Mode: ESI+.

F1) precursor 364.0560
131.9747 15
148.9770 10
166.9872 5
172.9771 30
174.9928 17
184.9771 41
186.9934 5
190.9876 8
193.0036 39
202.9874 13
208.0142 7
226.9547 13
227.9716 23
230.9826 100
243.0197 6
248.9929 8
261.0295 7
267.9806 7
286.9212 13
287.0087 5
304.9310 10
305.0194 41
Likely inorganic or metal-containing ion. RT = 216 s

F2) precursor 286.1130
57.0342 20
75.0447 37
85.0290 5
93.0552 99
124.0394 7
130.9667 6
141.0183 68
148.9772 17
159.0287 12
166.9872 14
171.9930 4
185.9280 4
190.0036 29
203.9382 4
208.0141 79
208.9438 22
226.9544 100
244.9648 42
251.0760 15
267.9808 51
Likely formula C9H16O9 ([M+NH4]+, ion C9H20NO9+). Some main peaks are unassigned, so the spectrum may be mixed. RT = 216 s

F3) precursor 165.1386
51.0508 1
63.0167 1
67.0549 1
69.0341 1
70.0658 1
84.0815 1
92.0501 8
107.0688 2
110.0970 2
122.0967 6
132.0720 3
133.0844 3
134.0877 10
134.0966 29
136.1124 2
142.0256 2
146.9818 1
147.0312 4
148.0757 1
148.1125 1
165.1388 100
Precursor loses CH5N to 134.0966. Fragments with one fitting formula: 136.1124 C9H14N+, 134.0966 C9H12N+, 122.0967 C8H12N+, 110.0970 C7H12N+, 92.0501 C6H6N+. No confident formula. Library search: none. RT = 218 s

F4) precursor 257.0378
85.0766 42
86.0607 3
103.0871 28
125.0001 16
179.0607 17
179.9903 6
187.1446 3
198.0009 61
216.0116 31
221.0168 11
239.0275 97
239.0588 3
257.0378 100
Precursor loses H2O to 239.0275, 2 H2O to 221.0168. Candidate ion formulas, none certain: C13H9N2O2S+ (score 0.60, explains 77%); C7H10N2NaO7+ (score 0.40, explains 77%). Top candidate: [M+H]+ of C13H8N2O2S. If C13H9N2O2S+: main product ions: 239.0275 C13H7N2OS+, 216.0116 C11H6NO2S+, 179.0607 C12H7N2+. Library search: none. RT = 220 s

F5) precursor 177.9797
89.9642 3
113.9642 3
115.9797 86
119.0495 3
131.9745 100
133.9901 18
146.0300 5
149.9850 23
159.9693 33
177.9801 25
Likely inorganic or metal-containing ion. RT = 222 s

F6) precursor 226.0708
57.0342 4 C3H5O+
84.9603 5
85.0289 11 C4H5O2+
91.0546 4 C7H7+
103.0394 52 C4H7O3+
108.8728 2
119.9108 3
124.0396 58 C6H6NO2+
139.9765 9
150.8140 2
156.9966 3
162.0078 5
166.9432 14
167.9504 4
179.9969 3
184.9539 19
190.0034 6
198.0230 4
207.9700 12
208.0144 13
226.0710 100 C10H12NO5+ precursor
Best ion formula, uncertain: C10H12NO5+. RT = 223 s

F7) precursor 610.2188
57.0342 10 C3H5O+
69.0341 8 C4H5O+
84.0242 5
85.0291 7 C4H5O2+
93.1030 5
97.0288 16 C5H5O2+
117.0547 11 C5H9O3+
135.0653 37 C5H11O4+
141.0181 8 C6H5O4+
153.0759 100 C5H13O5+
154.8566 5
163.0934 4
244.1166 5
244.9367 6
282.0212 5
313.2917 5
338.3609 5
410.9335 5
425.8681 6
444.4021 5
454.4978 5
Likely formula C21H36O19 ([M+NH4]+, ion C21H40NO19+). Another ion of the same compound would help confirm this. RT = 224 s

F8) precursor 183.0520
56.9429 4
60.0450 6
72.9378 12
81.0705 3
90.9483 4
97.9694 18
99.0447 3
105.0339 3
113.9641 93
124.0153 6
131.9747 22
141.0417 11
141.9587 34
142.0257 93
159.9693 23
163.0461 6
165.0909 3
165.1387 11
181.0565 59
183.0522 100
Precursor loses C2H2O to 141.0417. Fragments with one fitting formula: 60.0450 C2H6NO+. No confident formula. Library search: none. RT = 225 s

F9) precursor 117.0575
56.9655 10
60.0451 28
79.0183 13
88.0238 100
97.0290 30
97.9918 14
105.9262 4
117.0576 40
No confident formula. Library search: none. RT = 226 s

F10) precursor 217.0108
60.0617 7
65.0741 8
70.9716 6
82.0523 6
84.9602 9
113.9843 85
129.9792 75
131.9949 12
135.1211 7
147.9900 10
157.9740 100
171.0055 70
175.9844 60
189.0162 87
Probably not a sample metabolite as such: calcium adduct ion, CaC3H10N2O5Na+. RT = 229 s

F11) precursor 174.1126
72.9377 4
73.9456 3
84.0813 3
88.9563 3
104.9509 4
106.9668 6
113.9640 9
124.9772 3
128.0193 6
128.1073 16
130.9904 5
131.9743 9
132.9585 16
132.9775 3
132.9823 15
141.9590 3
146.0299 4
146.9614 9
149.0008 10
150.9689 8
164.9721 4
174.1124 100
Likely formula C8H15NO3 ([M+H]+, ion C8H16NO3+). RT = 231 s

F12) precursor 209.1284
92.0501 5 C6H6N+
134.0967 17 C9H12N+ (C2H5NO2 lost)
149.9406 6
165.1388 100 C10H17N2+ (CO2 lost)
167.9510 9
168.0248 5
176.9722 4
181.0566 11
192.0687 6
209.1283 8 C11H17N2O2+ precursor
Best ion formula, uncertain: C11H17N2O2+. RT = 231 s

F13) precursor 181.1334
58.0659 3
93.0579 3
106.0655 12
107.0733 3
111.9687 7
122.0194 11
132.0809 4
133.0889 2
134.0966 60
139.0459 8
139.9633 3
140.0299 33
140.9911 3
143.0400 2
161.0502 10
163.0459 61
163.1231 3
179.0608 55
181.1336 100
Likely formula C10H16N2O ([M+H]+, ion C10H17N2O+). RT = 232 s

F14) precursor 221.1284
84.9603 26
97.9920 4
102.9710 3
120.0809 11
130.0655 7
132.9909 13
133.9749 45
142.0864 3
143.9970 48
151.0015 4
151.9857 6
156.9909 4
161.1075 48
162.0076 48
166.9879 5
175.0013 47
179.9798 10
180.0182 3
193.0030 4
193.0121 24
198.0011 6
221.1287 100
Precursor loses C2H4O2 to 161.1075, C3H9NO2 to 130.0655. Fragments with one fitting formula: 161.1075 C10H13N2+, 142.0864 C7H12NO2+, 130.0655 C9H8N+, 120.0809 C8H10N+. Possible markers: 120.0809 (phenylalanine immonium). No confident formula. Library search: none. RT = 233 s

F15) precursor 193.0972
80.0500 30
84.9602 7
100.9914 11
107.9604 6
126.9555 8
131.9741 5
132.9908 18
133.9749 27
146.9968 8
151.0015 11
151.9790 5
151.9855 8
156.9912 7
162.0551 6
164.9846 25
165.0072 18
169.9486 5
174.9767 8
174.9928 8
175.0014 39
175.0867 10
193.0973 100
Likely formula C10H12N2O2 ([M+H]+, ion C10H13N2O2+). RT = 234 s

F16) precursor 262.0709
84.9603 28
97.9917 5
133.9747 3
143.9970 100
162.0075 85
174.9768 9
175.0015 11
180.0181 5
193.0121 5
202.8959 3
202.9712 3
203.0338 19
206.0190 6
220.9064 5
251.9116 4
Probably not a sample metabolite as such: calcium adduct ion, CaC7H16N3O5+. RT = 234 s

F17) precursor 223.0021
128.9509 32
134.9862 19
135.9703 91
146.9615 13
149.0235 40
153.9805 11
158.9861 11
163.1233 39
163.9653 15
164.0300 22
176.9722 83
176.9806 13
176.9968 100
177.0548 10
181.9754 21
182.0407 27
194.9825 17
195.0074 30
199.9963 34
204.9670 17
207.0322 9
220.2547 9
Likely inorganic or metal-containing ion. RT = 235 s

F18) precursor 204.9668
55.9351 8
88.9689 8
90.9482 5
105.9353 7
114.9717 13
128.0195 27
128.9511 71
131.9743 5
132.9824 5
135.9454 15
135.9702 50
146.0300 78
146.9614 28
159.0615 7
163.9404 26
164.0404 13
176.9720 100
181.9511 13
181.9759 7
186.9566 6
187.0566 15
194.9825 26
Likely inorganic or metal-containing ion. RT = 237 s

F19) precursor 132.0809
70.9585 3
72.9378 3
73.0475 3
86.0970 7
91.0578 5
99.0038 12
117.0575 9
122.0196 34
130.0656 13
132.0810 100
Composition C9H10N+; not identified further. Possibly formed in the source. RT = 237 s

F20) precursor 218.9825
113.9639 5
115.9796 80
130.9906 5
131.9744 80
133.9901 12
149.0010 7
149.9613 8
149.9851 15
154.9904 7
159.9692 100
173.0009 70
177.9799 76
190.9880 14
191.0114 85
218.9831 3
Likely inorganic or metal-containing ion. RT = 238 s

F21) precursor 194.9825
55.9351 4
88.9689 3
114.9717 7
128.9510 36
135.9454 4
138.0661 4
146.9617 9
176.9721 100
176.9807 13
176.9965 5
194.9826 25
Likely inorganic or metal-containing ion. RT = 240 s

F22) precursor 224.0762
72.0450 7 C3H6NO+
78.9017 6
80.9790 6
97.0289 6 C5H5O2+
113.0713 6
113.9643 7
125.0237 11 C6H5O3+ (CH9NO4 lost)
127.1680 7
141.9589 7
143.0341 38 C6H7O4+ (CH7NO3 lost)
146.8504 7
171.0287 78 C7H7O5+ (2 H2O + NH3 lost)
182.9023 14
189.0394 100 C7H9O6+ (H2O + NH3 lost)
221.7622 7
Best ion formula, uncertain: C7H14NO7+. RT = 246 s

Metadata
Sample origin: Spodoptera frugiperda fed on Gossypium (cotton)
Acquired on: Q Exactive
Preparation in this study: C18 reversed-phase UPLC on a Thermo Q Exactive, positive polarity, data-dependent MS/MS.
Sample: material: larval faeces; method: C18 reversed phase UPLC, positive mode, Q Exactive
Dataset: Massive Cotton pos gutcontent faeces
